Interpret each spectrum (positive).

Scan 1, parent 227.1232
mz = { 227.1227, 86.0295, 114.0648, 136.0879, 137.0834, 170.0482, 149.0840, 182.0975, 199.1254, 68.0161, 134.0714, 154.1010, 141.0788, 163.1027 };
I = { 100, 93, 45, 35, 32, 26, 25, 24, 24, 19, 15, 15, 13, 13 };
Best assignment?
Not annotated. It comes off at 1.4 min.

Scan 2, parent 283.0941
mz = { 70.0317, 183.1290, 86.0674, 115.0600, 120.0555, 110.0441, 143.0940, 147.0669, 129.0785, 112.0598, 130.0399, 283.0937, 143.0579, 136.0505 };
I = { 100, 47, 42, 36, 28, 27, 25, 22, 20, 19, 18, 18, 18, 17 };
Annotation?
By mass alone: 147.0669 C7H7N4+, 130.0399 C7H4N3+, 120.0555 C6H6N3+. It comes off at 1.6 min.

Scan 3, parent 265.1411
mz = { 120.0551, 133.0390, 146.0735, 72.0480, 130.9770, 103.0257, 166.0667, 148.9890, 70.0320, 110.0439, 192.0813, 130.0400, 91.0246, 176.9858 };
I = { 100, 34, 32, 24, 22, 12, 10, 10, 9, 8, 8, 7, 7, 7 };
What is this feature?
By mass alone: 130.0400 C7H4N3+, 120.0551 C6H6N3+. It comes off at 2.1 min.

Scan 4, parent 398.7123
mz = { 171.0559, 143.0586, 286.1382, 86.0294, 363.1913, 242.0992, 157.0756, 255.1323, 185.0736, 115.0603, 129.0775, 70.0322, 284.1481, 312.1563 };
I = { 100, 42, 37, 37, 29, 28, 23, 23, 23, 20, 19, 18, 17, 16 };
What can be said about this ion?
By mass alone: 157.0756 C10H9N2+. It comes off at 2.2 min.

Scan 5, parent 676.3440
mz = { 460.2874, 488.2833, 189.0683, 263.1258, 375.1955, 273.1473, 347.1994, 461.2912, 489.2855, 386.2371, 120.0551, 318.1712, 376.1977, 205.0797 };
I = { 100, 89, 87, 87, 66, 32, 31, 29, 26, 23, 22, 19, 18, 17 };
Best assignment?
By mass alone: 120.0551 C6H6N3+. It comes off at 3.3 min.

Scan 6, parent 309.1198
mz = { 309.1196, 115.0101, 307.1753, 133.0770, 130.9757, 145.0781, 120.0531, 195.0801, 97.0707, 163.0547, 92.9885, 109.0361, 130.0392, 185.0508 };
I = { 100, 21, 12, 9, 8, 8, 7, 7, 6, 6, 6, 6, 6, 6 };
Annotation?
No annotation. It comes off at 4.2 min.

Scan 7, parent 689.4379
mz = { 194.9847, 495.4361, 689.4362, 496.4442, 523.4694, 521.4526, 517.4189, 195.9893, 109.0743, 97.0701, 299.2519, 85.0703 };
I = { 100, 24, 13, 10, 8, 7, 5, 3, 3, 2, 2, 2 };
assignment = ["", "", "precursor", "", "C31H64NaO4+ (loss of C3H3O6P)", "C31H62NaO4+ (loss of C3H5O6P)", "", "", "", "", "", ""]
Annotation?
Ion formula probably C34H67NaO10P+. Estimated probability 0.64. It comes off at 5.8 min.

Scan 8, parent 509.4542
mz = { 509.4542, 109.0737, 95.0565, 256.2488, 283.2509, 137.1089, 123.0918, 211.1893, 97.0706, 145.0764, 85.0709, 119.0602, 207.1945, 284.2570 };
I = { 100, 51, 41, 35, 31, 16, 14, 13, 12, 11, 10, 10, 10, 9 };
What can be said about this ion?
By mass alone: 145.0764 C9H9N2+, 123.0918 C7H11N2+, 119.0602 C7H7N2+. It comes off at 6.7 min.

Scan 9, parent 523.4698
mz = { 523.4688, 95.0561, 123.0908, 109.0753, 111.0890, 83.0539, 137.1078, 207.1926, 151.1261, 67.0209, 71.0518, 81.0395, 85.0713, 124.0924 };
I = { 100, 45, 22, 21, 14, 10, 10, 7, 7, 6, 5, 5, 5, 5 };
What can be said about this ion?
By mass alone: 137.1078 C8H13N2+. It comes off at 9.2 min.

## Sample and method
Source given for the study: Skin microbe isolates
MS platform: impact HD
This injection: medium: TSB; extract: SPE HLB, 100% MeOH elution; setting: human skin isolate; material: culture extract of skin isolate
Dataset: Human Skin Microbiome Isolates
Repository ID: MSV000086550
